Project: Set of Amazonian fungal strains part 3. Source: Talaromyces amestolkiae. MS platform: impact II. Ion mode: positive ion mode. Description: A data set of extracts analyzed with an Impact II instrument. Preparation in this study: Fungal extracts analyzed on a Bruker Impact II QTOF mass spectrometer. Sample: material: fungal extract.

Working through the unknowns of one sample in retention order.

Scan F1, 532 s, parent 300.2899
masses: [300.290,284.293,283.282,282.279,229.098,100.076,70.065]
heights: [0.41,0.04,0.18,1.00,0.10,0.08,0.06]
label: ["C18H38NO2+ precursor",null,null,"C18H36NO+ (H2O lost)",null,"C5H10NO+","C4H8N+"]
Call: A weak lead: SPB 18:1;O2, C18H37NO2, [M+H]+. Estimated probability 0.56.

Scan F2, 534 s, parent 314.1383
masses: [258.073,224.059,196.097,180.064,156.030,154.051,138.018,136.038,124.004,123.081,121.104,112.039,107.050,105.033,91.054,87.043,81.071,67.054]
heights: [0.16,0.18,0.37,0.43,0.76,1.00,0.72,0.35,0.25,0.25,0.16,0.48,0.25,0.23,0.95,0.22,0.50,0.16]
label: [null,null,"C10H14NO3+",null,"C6H6NO4+","C7H8NO3+","C6H4NO3+",null,null,"C8H11O+",null,"C5H6NO2+","C7H7O+","C7H5O+","C7H7+",null,null,"C5H7+"]
Call: C18H20NO4+; most likely C18H19NO4 as [M+H]+. No structure assigned. Estimated probability 0.82.

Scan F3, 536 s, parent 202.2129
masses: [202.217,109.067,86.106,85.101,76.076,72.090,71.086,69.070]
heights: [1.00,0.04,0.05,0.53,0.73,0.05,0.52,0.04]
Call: No confident formula. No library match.

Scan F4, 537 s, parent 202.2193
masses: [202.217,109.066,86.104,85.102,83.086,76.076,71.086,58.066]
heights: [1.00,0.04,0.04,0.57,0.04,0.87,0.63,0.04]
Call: No confident formula. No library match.

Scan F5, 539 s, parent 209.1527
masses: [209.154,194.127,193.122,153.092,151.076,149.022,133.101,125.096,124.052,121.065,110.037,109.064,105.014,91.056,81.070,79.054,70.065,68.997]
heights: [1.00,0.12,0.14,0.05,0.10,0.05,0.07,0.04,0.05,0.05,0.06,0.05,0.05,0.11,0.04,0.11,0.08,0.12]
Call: Low-mass fragments fit 153.092 C9H13O2+, 151.076 C9H11O2+, 133.101 C10H13+, 121.065 C8H9O+, 81.070 C6H9+, 79.054 C6H7+. No confident formula. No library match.

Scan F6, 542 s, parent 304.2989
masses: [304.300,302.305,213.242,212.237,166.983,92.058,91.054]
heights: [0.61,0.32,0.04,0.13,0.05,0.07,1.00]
label: ["C21H38N+ precursor",null,null,"C14H30N+ (C7H8 lost)",null,null,"C7H7+"]
Call: Likely Benzododecinium, CCCCCCCCCCCC[N+](C)(C)Cc1ccccc1 or a close isomer (C21H38N, [M]+). Class: Benzene and substituted derivatives. A better scan would help confirm this. Estimated probability 0.87.
Possible structures for C21H38N [M]+ (probability): 0.87 Benzododecinium, CCCCCCCCCCCC[N+](C)(C)Cc1ccccc1; 0.13 other

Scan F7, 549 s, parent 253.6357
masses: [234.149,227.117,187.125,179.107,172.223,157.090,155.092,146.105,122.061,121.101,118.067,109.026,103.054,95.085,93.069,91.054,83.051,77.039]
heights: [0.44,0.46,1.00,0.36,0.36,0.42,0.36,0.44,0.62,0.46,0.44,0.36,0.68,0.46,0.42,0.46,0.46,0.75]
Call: No confident formula. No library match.

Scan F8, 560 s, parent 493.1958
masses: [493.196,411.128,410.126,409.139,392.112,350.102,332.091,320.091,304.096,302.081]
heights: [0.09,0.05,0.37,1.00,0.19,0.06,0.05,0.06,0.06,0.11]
label: ["C27H29N2O7+ precursor",null,"C25H18N2O4+•","C22H21N2O6+ (C5H8O lost)","C22H18NO6+","C20H16NO5+","C20H14NO4+","C19H14NO4+","C19H14NO3+","C19H12NO3+"]
Call: Tentative composition C27H29N2O7+. Estimated probability 0.65.

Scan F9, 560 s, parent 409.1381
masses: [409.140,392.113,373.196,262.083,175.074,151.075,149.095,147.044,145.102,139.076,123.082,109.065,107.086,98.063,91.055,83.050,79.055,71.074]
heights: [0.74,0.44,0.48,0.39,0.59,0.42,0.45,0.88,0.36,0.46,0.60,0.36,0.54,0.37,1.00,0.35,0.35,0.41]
label: ["C22H21N2O6+ precursor","C22H18NO6+ (NH3 lost)",null,"C14H14O5+•",null,"C9H11O2+","C10H13O+","C9H7O2+","C11H13+","C8H11O2+",null,"C7H9O+","C8H11+",null,"C7H7+",null,"C6H7+",null]
Call: Tentative composition C22H21N2O6+. A better scan would help confirm this. Estimated probability 0.78.

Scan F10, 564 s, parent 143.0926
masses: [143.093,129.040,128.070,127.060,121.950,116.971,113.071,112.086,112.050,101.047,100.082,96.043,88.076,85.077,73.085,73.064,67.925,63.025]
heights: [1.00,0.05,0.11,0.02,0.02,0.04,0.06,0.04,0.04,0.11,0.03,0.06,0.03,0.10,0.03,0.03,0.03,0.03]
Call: Losses from the precursor: CH5N to 112.050. Low-mass fragments fit 113.071 C5H9N2O+, 112.086 C5H10N3+, 112.050 C4H6N3O+, 88.076 C4H10NO+, 85.077 C4H9N2+. No confident formula. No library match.

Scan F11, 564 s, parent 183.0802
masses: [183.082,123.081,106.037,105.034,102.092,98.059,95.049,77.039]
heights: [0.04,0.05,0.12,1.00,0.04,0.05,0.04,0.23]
label: ["C13H11O+ precursor",null,null,"C7H5O+ benzoyl",null,null,"C6H7O+ (C7H4 lost)","C6H5+ phenyl"]
Call: [M+H]+ of C13H10O, probably Benzophenone, O=C(c1ccccc1)c1ccccc1. Estimated probability 0.83.
Possible structures for C13H10O [M+H]+ (probability): 0.83 Benzophenone, O=C(c1ccccc1)c1ccccc1; 0.17 other

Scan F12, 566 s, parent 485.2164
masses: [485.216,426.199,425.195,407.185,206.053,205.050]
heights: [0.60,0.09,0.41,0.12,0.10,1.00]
label: ["C27H33O8+ precursor",null,"C25H29O6+ (C2H4O2 lost)","C25H27O5+ (C2H6O3 lost)",null,"C11H9O4+"]
Call: C27H33O8+; most likely C27H32O8 as [M+H]+. No structure assigned. Estimated probability 0.86.
Possible structures (probability): 0.21 Chrodrimanin B, CC(=O)OC1c2c3c(cc(O)c2C(=O)OC1C)OC1(C)C(O)CC2C(C)(C)C(=O)C=CC2(C)C1C3 as [M+H]+; 0.04 CC(=O)OC1c2c3c(cc(O)c2C(=O)OC1C)OC1(C)CCC2(O)C(C)(C)C4(O)CCC2(C)C1(C3)O4 as [M+H-H2O]+; 0.75 other

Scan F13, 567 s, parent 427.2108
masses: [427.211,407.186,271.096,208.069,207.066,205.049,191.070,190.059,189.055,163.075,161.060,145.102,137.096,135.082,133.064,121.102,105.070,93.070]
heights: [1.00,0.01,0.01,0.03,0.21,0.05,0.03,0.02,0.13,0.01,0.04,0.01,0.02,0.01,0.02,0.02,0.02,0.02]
label: ["C25H31O6+ precursor",null,"C16H15O4+",null,"C11H11O4+","C11H9O4+","C11H11O3+",null,"C11H9O3+","C10H11O2+","C10H9O2+","C11H13+","C9H13O+",null,"C9H9O+","C9H13+","C8H9+","C7H9+"]
Call: C25H31O6+; most likely C25H30O6 as [M+H]+. No structure assigned. Estimated probability 0.84.

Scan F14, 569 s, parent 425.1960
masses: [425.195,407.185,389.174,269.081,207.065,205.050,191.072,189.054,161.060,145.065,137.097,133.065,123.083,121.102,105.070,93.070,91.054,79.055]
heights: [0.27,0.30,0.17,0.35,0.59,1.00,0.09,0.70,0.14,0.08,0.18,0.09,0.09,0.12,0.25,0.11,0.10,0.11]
label: ["C25H29O6+ precursor","C25H27O5+ (H2O lost)","C25H25O4+ (2 H2O lost)","C16H13O4+","C11H11O4+","C11H9O4+",null,"C11H9O3+","C10H9O2+","C10H9O+","C9H13O+","C9H9O+",null,"C9H13+","C8H9+","C7H9+","C7H7+","C6H7+"]
Call: Tentative composition C25H29O6+. Estimated probability 0.83.

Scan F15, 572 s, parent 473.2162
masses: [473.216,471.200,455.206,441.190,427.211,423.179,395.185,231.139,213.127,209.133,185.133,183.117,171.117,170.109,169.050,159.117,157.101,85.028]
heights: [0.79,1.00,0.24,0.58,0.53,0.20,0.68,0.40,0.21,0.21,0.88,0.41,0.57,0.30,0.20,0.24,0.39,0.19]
label: ["C26H33O8+ precursor",null,"C26H31O7+ (H2O lost)","C25H29O7+ (CH4O lost)","C25H31O6+ (CH2O2 lost)","C25H27O6+ (CH6O2 lost)","C24H27O5+ (C2H6O3 lost)","C15H19O2+","C15H17O+","C16H17+","C14H17+","C14H15+","C13H15+","C13H14+•","C8H9O4+","C12H15+","C12H13+","C4H5O2+"]
Call: Ion formula C26H33O8+; adduct and structure open. Estimated probability 1.00.

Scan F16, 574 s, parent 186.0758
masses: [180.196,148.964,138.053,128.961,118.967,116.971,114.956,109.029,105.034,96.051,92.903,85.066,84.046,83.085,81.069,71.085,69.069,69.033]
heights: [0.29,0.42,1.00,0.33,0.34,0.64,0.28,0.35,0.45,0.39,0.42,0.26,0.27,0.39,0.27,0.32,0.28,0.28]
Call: Tentative composition C8H12NO4+. Some main peaks are unassigned, so the spectrum may be mixed.

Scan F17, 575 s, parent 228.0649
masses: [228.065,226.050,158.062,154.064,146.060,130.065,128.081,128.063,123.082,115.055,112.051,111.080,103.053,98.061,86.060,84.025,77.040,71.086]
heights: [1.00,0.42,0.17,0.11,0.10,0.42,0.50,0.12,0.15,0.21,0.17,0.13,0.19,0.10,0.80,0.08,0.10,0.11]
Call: Tentative composition C13H10NO3+.

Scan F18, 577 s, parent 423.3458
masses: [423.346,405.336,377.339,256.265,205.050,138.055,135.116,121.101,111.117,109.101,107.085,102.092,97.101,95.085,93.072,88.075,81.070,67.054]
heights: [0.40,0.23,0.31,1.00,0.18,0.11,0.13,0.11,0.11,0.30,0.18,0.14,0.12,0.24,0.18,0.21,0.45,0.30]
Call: Tentative composition C26H47O4+.

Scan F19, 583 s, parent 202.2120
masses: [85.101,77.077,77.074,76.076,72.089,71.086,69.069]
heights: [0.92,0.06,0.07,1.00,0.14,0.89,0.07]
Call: No confident formula. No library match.

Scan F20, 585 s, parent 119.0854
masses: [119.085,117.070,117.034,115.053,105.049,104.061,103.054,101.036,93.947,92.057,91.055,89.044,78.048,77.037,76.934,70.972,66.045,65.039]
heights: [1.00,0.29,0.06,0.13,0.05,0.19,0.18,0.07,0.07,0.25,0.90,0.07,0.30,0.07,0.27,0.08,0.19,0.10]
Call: Ion formula C9H11+; adduct and structure open.

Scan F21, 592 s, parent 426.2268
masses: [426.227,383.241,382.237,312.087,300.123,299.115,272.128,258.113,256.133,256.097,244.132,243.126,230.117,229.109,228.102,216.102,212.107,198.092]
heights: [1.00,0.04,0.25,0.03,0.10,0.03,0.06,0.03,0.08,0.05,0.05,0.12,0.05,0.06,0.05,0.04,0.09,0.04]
label: ["C25H32NO5+ precursor",null,"C24H32NO3+ (CO2 lost)","C17H14NO5+","C17H18NO4+","C17H17NO4+•","C16H18NO3+","C15H16NO3+","C16H18NO2+","C15H14NO3+",null,"C15H17NO2+•","C14H16NO2+","C14H15NO2+•","C14H14NO2+","C13H14NO2+","C14H14NO+","C13H12NO+"]
Call: [M+H]+ of C25H31NO5; best candidate, uncertain: 7-(2-hydroxyethyl)-monascorubramine, CC=CC1=CC2=CC3=C(C(=O)CCCCCCC)C(=O)OC3(C)C(=O)C2=CN1CCO. Estimated probability 0.57.
Possible structures for C25H31NO5 [M+H]+ (probability): 0.57 7-(2-hydroxyethyl)-monascorubramine, CC=CC1=CC2=CC3=C(C(=O)CCCCCCC)C(=O)OC3(C)C(=O)C2=CN1CCO; 0.43 other

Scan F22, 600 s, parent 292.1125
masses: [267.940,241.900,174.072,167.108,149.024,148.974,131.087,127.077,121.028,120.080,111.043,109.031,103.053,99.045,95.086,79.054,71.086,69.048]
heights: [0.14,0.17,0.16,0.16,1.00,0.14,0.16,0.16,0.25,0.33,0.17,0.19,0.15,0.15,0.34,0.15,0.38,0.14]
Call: Low-mass fragments fit 99.045 C5H7O2+, 95.086 C7H11+, 79.054 C6H7+, 71.086 C5H11+. No confident formula. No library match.

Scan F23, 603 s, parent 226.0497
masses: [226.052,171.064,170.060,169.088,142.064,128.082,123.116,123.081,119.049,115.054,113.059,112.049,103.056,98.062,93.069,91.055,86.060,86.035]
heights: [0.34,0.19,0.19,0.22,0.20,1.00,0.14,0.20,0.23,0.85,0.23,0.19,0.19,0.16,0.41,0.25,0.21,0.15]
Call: Low-mass fragments fit 128.082 C5H10N3O+, 115.054 C9H7+, 91.055 C7H7+, 86.060 C4H8NO+. Commonly read as 91.055 (benzyl or tropylium), though other structures fit. No confident formula. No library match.

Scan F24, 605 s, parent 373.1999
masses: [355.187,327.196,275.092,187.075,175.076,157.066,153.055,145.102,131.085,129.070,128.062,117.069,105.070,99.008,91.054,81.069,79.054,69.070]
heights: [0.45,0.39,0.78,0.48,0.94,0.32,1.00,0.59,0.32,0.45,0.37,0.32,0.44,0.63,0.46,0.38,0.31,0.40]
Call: Losses from the precursor: CH2O2 to 327.196. Low-mass fragments fit 153.055 C8H9O3+, 131.085 C10H11+, 129.070 C10H9+, 117.069 C9H9+, 105.070 C8H9+, 99.008 C4H3O3+, 91.054 C7H7+, 81.069 C6H9+, 79.054 C6H7+, 69.070 C5H9+. Commonly read as 91.054 (benzyl or tropylium), though other structures fit. No confident formula. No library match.

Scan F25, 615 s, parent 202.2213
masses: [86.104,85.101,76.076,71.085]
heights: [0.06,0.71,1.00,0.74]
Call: No confident formula. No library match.
